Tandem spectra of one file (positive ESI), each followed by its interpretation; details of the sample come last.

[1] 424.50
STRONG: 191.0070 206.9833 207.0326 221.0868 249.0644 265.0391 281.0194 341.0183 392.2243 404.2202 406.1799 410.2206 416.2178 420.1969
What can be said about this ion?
Reads as siloxane background ion. A better scan would help confirm this. It comes off at 6.6 min.

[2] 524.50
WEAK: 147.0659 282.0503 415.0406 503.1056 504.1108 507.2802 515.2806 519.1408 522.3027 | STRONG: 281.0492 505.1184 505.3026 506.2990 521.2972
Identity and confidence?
Reads as siloxane background ion. A better scan would help confirm this. It comes off at 6.6 min.

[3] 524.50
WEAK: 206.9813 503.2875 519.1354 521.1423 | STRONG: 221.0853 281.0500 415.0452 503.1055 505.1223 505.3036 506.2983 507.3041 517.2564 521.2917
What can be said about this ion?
Reads as siloxane background ion. A better scan would help confirm this. It comes off at 6.6 min.

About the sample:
Organism: Homo sapiens
MS platform: TripleTOF 5600+
Sample: clinical group: NASH without carcinoma; method: SWATH positive mode; material: serum
Data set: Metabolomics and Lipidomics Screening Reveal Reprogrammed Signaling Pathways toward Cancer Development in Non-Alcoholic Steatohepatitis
Tags: NASH, HCC, Cancer, Metabolomics
Accession: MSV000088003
